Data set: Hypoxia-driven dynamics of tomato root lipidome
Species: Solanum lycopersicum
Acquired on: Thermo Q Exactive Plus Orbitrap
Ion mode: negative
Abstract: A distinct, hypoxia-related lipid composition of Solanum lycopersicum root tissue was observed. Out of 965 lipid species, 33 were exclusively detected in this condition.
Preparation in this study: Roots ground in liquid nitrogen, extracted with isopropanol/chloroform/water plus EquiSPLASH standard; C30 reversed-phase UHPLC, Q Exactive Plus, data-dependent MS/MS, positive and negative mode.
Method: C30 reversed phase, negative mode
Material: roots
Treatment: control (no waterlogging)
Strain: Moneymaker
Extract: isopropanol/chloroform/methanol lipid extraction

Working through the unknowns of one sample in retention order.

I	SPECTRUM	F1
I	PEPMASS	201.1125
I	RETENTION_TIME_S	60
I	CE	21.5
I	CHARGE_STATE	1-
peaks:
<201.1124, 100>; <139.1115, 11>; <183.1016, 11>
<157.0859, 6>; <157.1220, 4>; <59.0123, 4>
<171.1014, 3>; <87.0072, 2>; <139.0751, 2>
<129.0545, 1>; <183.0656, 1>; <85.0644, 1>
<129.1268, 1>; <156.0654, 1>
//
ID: Ion C10H17O4-, likely [M-H]- of C10H18O4; structure open.

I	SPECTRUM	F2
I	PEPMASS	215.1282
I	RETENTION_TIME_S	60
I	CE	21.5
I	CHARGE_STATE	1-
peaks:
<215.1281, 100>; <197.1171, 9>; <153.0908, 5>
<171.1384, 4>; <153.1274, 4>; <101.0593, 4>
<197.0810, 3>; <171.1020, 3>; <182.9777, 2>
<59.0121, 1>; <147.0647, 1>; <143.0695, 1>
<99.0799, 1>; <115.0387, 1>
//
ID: Ion C11H19O4-, likely [M-H]- of C11H20O4; structure open.
Peak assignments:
215.1281 = C11H19O4- (precursor)
197.1171 = C11H17O3- loss of H2O
171.1384 = C10H19O2- loss of CO2
171.1020 = C9H15O3- loss of C2H4O
153.1274 = C10H17O- loss of CH2O3

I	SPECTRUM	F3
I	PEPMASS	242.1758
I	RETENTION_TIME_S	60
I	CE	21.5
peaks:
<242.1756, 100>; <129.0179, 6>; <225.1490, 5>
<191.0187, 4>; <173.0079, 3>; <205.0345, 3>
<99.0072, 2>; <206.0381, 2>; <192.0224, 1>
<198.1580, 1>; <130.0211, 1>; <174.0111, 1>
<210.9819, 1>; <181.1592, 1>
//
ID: Best ion formula, uncertain: C13H24NO3-. A better scan would help confirm this. The spectrum may be mixed.

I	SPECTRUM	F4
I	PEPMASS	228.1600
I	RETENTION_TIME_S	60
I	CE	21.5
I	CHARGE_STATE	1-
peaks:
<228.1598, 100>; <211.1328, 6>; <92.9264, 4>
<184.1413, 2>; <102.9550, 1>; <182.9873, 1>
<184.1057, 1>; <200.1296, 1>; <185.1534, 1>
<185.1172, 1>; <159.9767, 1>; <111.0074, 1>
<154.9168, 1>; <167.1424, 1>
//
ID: Neutral losses: NH3 to 211.1328, C2H4 to 200.1296, HNCO to 185.1534.

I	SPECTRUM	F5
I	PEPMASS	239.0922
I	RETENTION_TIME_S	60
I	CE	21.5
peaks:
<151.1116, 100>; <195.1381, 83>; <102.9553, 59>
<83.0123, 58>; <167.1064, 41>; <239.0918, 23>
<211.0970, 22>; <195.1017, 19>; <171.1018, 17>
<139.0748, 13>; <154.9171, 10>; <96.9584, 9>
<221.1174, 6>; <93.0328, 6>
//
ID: Best ion formula, uncertain: C12H15O5-. The spectrum may be mixed.

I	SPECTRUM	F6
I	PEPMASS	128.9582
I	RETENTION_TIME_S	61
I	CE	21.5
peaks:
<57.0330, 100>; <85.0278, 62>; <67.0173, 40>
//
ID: Likely inorganic or metal-containing ion. A better scan would help confirm this.

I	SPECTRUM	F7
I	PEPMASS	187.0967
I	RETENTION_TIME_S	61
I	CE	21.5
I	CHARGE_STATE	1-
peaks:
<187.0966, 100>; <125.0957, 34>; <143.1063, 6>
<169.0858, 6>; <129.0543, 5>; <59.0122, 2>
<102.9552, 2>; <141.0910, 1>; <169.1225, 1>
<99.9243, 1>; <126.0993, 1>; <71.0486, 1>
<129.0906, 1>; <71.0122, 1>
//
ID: Ion C9H15O4-, likely [M-H]- of C9H16O4; structure open.

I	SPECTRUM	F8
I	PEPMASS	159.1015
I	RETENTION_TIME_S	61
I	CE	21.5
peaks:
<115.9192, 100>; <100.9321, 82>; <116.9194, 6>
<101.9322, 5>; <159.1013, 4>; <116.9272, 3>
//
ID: Likely inorganic or metal-containing ion. The spectrum may be mixed.

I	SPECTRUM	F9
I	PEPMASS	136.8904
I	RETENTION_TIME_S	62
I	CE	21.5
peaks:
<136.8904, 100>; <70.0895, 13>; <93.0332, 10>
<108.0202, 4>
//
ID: Likely inorganic or metal-containing ion. A better scan would help confirm this. The spectrum may be mixed.

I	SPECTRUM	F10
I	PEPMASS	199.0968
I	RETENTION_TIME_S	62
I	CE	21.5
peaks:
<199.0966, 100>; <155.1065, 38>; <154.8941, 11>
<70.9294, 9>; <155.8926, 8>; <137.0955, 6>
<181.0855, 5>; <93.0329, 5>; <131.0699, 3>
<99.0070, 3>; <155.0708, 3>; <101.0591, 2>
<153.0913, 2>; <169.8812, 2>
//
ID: Best ion formula, uncertain: C10H15O4-. A better scan would help confirm this.

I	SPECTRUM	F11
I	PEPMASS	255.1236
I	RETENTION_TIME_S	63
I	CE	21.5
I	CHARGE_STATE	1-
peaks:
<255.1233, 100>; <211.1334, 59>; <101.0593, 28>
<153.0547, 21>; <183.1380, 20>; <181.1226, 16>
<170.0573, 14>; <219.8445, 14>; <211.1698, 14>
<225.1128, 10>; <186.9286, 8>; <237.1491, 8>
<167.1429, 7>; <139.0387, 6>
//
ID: Best ion formula, uncertain: C13H19O5-. This ion alone may not settle the call.
Peak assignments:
255.1233 = C13H19O5- (precursor)
225.1128 = C12H17O4- loss of CH2O
211.1334 = C12H19O3- loss of CO2
183.1380 = C11H19O2- loss of C2O3
181.1226 = C11H17O2- loss of C2H2O3
170.0573 = C8H10O4-•
153.0547 = C8H9O3- loss of C5H10O2

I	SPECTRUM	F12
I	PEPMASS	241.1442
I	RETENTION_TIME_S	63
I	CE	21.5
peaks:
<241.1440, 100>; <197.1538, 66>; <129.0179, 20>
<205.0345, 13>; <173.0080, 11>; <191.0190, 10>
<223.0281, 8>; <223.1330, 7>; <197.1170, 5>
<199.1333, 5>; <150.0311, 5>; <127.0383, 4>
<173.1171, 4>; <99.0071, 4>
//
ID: Ion C13H21O4-, likely [M-H]- of C13H22O4; structure open. The spectrum may be mixed.
Peak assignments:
241.1440 = C13H21O4- (precursor)
223.1330 = C13H19O3- loss of H2O
199.1333 = C11H19O3- loss of C2H2O
197.1538 = C12H21O2- loss of CO2

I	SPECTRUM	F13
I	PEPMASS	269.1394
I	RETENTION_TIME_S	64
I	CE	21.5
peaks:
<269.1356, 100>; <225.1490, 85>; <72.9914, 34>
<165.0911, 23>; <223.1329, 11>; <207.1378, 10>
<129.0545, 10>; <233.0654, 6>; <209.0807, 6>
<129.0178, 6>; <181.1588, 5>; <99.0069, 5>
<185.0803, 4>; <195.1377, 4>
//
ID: Neutral losses: CO2 to 225.1490. The spectrum may be mixed.

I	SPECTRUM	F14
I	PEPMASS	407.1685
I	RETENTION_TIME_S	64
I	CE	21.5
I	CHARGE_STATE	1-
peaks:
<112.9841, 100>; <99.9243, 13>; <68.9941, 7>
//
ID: Ion formula C19H26F3O6-; adduct and structure open. This ion alone may not settle the call.

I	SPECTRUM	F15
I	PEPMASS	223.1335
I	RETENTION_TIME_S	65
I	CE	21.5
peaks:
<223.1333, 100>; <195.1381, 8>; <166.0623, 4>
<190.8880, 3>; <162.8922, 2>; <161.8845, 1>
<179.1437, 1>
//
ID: Ion formula C13H19O3-; adduct and structure open. A better scan would help confirm this.

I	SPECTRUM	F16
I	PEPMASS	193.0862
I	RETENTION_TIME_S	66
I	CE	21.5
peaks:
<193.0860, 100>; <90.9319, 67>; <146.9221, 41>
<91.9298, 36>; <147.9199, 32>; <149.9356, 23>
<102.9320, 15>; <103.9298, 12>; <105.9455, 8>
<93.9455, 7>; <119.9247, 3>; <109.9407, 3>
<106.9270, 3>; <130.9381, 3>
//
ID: Likely inorganic or metal-containing ion. The spectrum may be mixed.

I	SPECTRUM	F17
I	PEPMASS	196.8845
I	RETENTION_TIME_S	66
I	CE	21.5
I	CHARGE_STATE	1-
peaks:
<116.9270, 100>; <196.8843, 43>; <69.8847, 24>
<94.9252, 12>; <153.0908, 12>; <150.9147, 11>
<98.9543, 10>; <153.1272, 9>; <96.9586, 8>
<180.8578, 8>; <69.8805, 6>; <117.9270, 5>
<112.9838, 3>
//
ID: Likely inorganic or metal-containing ion. The spectrum may be mixed.

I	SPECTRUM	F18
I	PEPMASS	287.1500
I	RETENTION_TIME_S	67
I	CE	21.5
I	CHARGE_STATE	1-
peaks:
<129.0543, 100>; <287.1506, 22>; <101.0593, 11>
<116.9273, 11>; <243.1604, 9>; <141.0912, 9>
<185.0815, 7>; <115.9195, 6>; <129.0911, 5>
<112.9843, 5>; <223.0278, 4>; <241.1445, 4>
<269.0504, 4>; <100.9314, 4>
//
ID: Ion formula C14H23O6-; adduct and structure open. This ion alone may not settle the call.

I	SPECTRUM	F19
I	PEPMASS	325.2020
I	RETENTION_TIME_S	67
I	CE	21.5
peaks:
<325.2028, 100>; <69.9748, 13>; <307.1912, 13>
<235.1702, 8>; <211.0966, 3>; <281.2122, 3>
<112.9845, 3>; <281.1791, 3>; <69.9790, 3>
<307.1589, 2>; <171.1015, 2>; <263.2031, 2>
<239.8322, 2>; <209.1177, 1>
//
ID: Ion formula C18H29O5-; adduct and structure open.

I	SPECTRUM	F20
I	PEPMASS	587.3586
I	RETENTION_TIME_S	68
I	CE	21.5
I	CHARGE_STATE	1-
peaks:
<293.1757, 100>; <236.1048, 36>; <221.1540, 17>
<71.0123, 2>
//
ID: Best ion formula, uncertain: C34H51O8-.
Peak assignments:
293.1757 = C17H25O4-
236.1048 = C13H16O4-•
221.1540 = C14H21O2-

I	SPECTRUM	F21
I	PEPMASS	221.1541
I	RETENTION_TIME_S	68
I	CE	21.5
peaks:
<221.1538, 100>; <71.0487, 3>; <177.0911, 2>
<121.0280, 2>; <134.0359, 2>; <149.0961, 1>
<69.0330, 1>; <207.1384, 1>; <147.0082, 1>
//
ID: Best ion formula, uncertain: C14H21O2-. A better scan would help confirm this. The spectrum may be mixed.

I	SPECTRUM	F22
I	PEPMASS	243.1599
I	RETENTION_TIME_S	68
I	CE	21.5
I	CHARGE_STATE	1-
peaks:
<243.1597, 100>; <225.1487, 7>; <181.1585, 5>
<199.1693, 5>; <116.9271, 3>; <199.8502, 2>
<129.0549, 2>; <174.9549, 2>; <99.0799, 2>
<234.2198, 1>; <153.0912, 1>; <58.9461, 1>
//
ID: Ion C13H23O4-, likely [M-H]- of C13H24O4; structure open.

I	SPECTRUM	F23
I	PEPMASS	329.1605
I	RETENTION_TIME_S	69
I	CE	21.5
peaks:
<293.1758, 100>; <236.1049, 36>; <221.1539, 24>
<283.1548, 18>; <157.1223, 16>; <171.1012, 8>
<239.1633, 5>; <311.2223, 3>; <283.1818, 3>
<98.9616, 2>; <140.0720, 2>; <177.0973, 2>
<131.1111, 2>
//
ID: Ion formula C16H25O7-; adduct and structure open. A better scan would help confirm this. The spectrum may be mixed.

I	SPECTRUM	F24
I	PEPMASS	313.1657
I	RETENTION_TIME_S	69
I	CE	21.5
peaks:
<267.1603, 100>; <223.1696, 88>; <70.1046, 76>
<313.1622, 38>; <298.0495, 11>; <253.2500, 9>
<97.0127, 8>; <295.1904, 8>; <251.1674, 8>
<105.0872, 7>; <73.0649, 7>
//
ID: Best ion formula, uncertain: C16H25O6-.
Peak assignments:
313.1622 = C16H25O6- (precursor)
267.1603 = C15H23O4- loss of CH2O2
223.1696 = C14H23O2- loss of C2H2O4
73.0649 = C4H9O-

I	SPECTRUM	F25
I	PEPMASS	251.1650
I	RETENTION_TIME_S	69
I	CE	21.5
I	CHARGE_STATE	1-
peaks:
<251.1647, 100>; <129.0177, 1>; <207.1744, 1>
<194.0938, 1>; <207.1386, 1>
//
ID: Ion formula C15H23O3-; adduct and structure open.
Peak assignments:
251.1647 = C15H23O3- (precursor)
207.1744 = C14H23O- loss of CO2
207.1386 = C13H19O2- loss of C2H4O
194.0938 = C11H14O3-•

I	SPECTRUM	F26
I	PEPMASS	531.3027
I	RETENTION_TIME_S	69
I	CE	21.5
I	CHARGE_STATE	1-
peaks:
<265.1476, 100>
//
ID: Best ion formula, uncertain: C24H51O8S2-. Likely class: Organic sulfuric acids and derivatives. This ion alone may not settle the call.
Peak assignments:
265.1476 = C12H25O4S-

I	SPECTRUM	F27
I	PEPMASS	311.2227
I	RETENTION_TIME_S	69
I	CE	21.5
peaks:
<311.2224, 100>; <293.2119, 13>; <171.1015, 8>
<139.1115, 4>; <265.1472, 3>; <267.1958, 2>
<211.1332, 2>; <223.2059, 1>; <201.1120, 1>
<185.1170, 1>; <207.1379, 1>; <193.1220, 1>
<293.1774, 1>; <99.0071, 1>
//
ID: Ion formula C18H31O4-; adduct and structure open. A better scan would help confirm this.
Peak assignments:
311.2224 = C18H31O4- (precursor)
293.2119 = C18H29O3- loss of H2O
267.1958 = C16H27O3- loss of C2H4O
223.2059 = C15H27O- loss of C3H4O3
211.1332 = C12H19O3- loss of C6H12O
207.1379 = C13H19O2- loss of C5H12O2
171.1015 = C9H15O3- loss of C9H16O

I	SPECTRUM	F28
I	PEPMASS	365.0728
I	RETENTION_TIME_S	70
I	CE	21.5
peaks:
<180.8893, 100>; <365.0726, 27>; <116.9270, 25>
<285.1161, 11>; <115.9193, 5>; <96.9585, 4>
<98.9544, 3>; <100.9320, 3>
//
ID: Likely inorganic or metal-containing ion.

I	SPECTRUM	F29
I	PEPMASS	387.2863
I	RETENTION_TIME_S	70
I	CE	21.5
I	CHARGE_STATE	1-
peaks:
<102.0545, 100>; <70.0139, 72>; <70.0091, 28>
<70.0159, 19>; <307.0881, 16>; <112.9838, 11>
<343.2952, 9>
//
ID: Best ion formula, uncertain: C20H39N2O5-. A better scan would help confirm this. Much of the strong signal is not assigned to this ion.
